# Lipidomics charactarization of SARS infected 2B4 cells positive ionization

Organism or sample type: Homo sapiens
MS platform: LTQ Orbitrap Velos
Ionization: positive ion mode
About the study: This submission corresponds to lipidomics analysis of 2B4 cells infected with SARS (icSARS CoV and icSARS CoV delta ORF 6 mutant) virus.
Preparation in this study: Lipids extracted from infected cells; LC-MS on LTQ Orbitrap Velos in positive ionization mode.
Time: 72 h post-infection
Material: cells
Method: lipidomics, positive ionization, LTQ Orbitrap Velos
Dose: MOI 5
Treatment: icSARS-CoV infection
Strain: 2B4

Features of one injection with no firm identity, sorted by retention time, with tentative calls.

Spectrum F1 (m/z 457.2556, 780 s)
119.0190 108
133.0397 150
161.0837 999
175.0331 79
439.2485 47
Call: Ion formula probably C27H37O6+. A better scan would help confirm this. Much of the strong signal is not assigned to this ion.

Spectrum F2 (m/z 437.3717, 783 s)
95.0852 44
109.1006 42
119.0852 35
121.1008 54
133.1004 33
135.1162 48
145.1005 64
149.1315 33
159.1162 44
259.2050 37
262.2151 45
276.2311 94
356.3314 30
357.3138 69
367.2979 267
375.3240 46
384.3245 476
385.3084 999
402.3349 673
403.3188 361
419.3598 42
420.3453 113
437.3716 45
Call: Ion formula probably C26H49N2O3+. A better scan would help confirm this.

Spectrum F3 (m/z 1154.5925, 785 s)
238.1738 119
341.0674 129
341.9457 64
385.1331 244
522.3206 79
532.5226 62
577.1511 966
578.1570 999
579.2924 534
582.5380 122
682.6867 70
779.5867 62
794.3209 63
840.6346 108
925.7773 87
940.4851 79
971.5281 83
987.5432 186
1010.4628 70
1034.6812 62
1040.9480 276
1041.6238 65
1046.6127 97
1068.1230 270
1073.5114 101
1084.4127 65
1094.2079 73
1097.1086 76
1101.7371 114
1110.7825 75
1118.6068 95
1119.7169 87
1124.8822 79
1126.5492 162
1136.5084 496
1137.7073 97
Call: Ion formula probably C72H84NO12+. Another ion of the same compound would help confirm this. Much of the strong signal is not assigned to this ion.

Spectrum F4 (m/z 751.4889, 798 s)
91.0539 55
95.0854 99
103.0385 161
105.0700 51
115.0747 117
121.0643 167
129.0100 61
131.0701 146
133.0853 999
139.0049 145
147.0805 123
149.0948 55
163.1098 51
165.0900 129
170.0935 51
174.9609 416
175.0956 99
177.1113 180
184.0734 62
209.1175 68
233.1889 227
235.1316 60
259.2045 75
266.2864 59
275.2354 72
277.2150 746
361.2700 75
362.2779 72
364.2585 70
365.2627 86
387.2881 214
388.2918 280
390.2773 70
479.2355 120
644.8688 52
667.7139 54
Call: Low-mass fragments fit 133.0853 C6H13O3+, 131.0701 C6H11O3+, 121.0643 C8H9O+, 115.0747 C6H11O2+, 105.0700 C8H9+, 103.0385 C4H7O3+, 95.0854 C7H11+, 91.0539 C7H7+. Often a marker: 133.0853 (polyethylene glycol unit); isomers are possible.

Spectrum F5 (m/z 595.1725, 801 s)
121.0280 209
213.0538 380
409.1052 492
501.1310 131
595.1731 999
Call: Ion formula probably C38H27O7+.
Peak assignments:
  595.1731 = C38H27O7+ (precursor)
  501.1310 = C32H21O6+ (C6H6O lost)
  409.1052 = C26H17O5+ (C12H10O2 lost)
  213.0538 = C13H9O3+
  121.0280 = C7H5O2+

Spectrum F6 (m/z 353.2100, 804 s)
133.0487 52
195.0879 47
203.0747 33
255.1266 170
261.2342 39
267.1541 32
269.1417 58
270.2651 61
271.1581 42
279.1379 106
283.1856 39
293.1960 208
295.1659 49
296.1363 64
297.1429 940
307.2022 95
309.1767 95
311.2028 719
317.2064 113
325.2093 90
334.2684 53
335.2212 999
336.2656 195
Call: Composition C23H29O3+; not identified further. A better scan would help confirm this. Much of the strong signal is not assigned to this ion.

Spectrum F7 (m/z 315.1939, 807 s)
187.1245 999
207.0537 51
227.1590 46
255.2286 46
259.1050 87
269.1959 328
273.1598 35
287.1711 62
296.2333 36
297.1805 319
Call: Composition C20H27O3+; not identified further. A better scan would help confirm this. Much of the strong signal is not assigned to this ion.

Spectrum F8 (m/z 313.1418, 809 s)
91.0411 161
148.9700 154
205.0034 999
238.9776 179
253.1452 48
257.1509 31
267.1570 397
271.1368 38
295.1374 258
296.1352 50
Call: Composition C19H21O4+; not identified further. A better scan would help confirm this. Much of the strong signal is not assigned to this ion.

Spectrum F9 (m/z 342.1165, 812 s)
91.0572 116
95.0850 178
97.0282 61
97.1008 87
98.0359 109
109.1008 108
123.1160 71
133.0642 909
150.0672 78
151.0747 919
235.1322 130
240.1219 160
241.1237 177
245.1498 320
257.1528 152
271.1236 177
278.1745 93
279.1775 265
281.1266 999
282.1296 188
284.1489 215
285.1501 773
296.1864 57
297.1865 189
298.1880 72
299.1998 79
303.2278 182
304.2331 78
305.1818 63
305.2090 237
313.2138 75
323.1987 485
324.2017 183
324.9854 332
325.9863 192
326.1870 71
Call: Low-mass fragments fit 123.1160 C9H15+, 109.1008 C8H13+, 97.1008 C7H13+, 97.0282 C5H5O2+, 95.0850 C7H11+.

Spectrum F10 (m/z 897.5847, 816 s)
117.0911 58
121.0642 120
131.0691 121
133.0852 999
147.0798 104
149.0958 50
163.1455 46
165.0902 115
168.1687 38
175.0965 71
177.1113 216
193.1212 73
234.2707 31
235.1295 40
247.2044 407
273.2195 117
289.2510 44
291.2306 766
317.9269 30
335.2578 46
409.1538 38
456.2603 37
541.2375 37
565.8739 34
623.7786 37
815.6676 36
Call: Low-mass fragments fit 133.0852 C6H13O3+, 121.0642 C8H9O+, 117.0911 C6H13O2+. Often a marker: 133.0852 (polyethylene glycol unit); isomers are possible.

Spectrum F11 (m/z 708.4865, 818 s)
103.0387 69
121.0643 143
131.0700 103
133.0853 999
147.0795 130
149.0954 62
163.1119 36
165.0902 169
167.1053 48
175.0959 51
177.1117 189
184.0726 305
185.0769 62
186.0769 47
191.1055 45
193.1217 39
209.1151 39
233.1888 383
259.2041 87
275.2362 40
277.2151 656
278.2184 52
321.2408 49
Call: Formula candidates: C36H70NO12+ (score 0.62, explains 91%). If right, neutral C36H66O12, [M+NH4]+. Under C36H70NO12+: fragments: 321.2408 C20H33O3+, 277.2151 C18H29O2+, 275.2362 C19H31O+, 259.2041 C18H27O+, 233.1888 C16H25O+, 191.1055 C12H15O2+, 177.1117 C8H17O4+, 175.0959 C8H15O4+, 167.1053 C10H15O2+, 165.0902 C10H13O2+, 149.0954 C10H13O+, 147.0795 C10H11O+, 133.0853 C6H13O3+, 131.0700 C6H11O3+, 121.0643 C8H9O+, 103.0387 C4H7O3+.

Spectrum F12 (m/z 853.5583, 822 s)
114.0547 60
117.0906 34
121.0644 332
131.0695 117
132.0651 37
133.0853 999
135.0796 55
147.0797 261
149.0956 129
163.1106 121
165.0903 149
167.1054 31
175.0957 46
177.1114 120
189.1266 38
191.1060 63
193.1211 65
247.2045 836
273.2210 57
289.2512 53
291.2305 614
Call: Low-mass fragments fit 149.0956 C10H13O+, 135.0796 C9H11O+, 133.0853 C6H13O3+, 131.0695 C6H11O3+, 121.0644 C8H9O+, 114.0547 C5H8NO2+. Often a marker: 133.0853 (polyethylene glycol unit); isomers are possible.

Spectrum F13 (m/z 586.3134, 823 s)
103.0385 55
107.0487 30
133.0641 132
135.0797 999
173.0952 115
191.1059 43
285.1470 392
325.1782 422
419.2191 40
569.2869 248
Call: [M+NH4]+ of C36H40O6; a weak lead is CC(C)(c1ccc(O)cc1)c1ccc(OCC(O)COc2ccc(C(C)(C)c3ccc(OCC4CO4)cc3)cc2)cc1 or something close to it. Class: Benzene and substituted derivatives.
Ranked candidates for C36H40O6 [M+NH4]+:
  CC(C)(c1ccc(O)cc1)c1ccc(OCC(O)COc2ccc(C(C)(C)c3ccc(OCC4CO4)cc3)cc2)cc1 0.22
  CC1(C)c2ccc(cc2)OCC(O)COc2ccc(cc2)C(C)(C)c2ccc(cc2)OCC(O)COc2ccc1cc2 0.22
  other 0.56
Peak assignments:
  569.2869 = C36H41O6+ (NH3 lost)
  419.2191 = C27H31O4+ (C9H13NO2 lost)
  325.1782 = C21H25O3+
  285.1470 = C18H21O3+
  191.1059 = C12H15O2+
  173.0952 = C12H13O+
  135.0797 = C9H11O+
  133.0641 = C9H9O+
  103.0385 = C4H7O3+

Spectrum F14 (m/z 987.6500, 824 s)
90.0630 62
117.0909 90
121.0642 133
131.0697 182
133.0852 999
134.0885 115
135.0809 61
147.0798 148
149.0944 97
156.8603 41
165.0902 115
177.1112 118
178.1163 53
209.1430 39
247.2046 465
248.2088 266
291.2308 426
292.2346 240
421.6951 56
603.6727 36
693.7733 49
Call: Low-mass fragments fit 133.0852 C6H13O3+, 131.0697 C6H11O3+, 121.0642 C8H9O+, 117.0909 C6H13O2+. Often a marker: 133.0852 (polyethylene glycol unit); isomers are possible.

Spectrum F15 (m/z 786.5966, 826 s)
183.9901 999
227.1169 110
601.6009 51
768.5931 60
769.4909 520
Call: Ion formula probably C44H85NO8P+. Much of the strong signal is not assigned to this ion.
